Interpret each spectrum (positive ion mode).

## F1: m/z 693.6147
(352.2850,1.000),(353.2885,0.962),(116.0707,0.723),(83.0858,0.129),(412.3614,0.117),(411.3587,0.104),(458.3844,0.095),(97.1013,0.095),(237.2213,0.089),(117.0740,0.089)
Likely formula C42H80N2O5 ([M+H]+, ion C42H81N2O5+). A better scan would help confirm this. Confidence 0.86. Elutes at 11.2 min.
Candidates for C42H80N2O5 [M+H]+, with the chance of each: CCCCCCCCC=CCCCCCCCC(=O)OC(CCCCCCCCCC)CCCCCCCC(=O)NC(CCCN)C(=O)O 0.12; CCCCCCCCC=CCCCCCCCC(=O)OC(CCCCCCCCCCCCCCCC)CC(=O)NC(CCCN)C(=O)O (in silico) 0.05; CCCCCCCCCCCCCCCC(CC(=O)NC(CCCN)C(=O)O)OC(=O)CCCCCCCCCC1CC1CCCCCC 0.04; not listed 0.79
Peak formulas, by exact mass: 458.3844 C26H52NO5+; 411.3587 C24H47N2O3+; 352.2850 C21H38NO3+; 237.2213 C16H29O+; 116.0707 C5H10NO2+; 97.1013 C7H13+; 83.0858 C6H11+

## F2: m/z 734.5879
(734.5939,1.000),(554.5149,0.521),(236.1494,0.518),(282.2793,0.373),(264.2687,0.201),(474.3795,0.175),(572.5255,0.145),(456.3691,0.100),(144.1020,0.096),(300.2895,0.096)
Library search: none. Formula: undetermined. Elutes at 11.1 min.

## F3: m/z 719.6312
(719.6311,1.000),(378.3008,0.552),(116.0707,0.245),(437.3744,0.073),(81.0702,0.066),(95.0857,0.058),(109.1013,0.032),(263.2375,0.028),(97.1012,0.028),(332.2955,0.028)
Ion formula probably C44H83N2O5+. Confidence 0.52. Elutes at 11.1 min.
Peak formulas, by exact mass: 719.6311 C44H83N2O5+ precursor; 437.3744 C26H49N2O3+; 378.3008 C23H40NO3+; 332.2955 C22H38NO+; 263.2375 C18H31O+; 116.0707 C5H10NO2+; 109.1013 C8H13+; 97.1012 C7H13+; 95.0857 C7H11+; 81.0702 C6H9+

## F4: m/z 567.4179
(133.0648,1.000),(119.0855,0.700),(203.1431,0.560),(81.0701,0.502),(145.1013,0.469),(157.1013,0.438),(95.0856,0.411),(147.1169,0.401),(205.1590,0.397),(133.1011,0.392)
Tentatively 4'-hydroxyechinenone, CC(C=CC=C(C)C=CC1=C(C)C(=O)CCC1(C)C)=CC=CC=C(C)C=CC=C(C)C=CC1=C(C)C(O)CCC1(C)C or a related isomer (C40H54O2, [M+H]+). Confidence 0.51. Elutes at 11.1 min.
Candidates for C40H54O2 [M+H]+, with the chance of each: 3'-Hydroxyechinenone, CC(C=CC=C(C)C=CC1=C(C)CC(O)CC1(C)C)=CC=CC=C(C)C=CC=C(C)C=CC1=C(C)C(=O)CCC1(C)C 0.17; 4'-hydroxyechinenone, CC(C=CC=C(C)C=CC1=C(C)C(=O)CCC1(C)C)=CC=CC=C(C)C=CC=C(C)C=CC1=C(C)C(O)CCC1(C)C 0.10; CC(C=CC=C(C)C=CC1=C(C)C(=O)CCC1(C)C)=CC=CC=C(C)C=CC=C(C)C=CC1=C(C)CCC(O)C1(C)C 0.04; not listed 0.69
Peak formulas, by exact mass: 205.1590 C14H21O+; 203.1431 C14H19O+; 157.1013 C12H13+; 147.1169 C11H15+; 145.1013 C11H13+; 133.1011 C10H13+; 133.0648 C9H9O+; 119.0855 C9H11+; 95.0856 C7H11+; 81.0701 C6H9+

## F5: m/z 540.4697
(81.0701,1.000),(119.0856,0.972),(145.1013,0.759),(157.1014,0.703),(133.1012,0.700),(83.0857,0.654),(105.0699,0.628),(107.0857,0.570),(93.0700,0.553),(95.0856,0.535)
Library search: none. Formula: undetermined. Low-mass fragments fit 157.1014 C12H13+, 145.1013 C11H13+, 133.1012 C10H13+, 119.0856 C9H11+, 107.0857 C8H11+, 105.0699 C8H9+, 95.0856 C7H11+, 93.0700 C7H9+, 83.0857 C6H11+, 81.0701 C6H9+. Elutes at 11.2 min.

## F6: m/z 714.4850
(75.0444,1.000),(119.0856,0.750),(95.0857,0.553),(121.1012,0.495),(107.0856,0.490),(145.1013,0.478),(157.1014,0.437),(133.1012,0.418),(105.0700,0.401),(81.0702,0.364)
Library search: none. Formula candidates: C42H69NO6P+ 0.21. Low-mass fragments fit 157.1014 C12H13+, 145.1013 C11H13+, 133.1012 C10H13+, 121.1012 C9H13+, 119.0856 C9H11+, 107.0856 C8H11+, 105.0700 C8H9+, 95.0857 C7H11+, 81.0702 C6H9+, 75.0444 C3H7O2+. Elutes at 11.2 min.

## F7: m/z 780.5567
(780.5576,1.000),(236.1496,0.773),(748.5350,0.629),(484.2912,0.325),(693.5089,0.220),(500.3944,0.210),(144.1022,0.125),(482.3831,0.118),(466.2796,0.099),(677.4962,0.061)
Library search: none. Formula: undetermined. Low-mass fragments fit 144.1022 C7H14NO2+. Elutes at 11.2 min.

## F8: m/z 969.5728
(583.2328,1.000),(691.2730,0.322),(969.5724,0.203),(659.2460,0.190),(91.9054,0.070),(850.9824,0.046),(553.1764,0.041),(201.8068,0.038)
Ion formula probably C57H78N4NaO8+. This ion alone may not settle the call. Confidence 0.79. Elutes at 11.2 min.
Peak formulas, by exact mass: 969.5724 C57H78N4NaO8+ precursor; 659.2460 C36H36N4NaO7+; 553.1764 C33H26N2NaO5+

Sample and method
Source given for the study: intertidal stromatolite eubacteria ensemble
Acquired on: Q Exactive
Preparation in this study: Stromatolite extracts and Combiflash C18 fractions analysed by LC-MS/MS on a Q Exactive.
Setting: intertidal pool
Flag: 3
Material: stromatolite
Title: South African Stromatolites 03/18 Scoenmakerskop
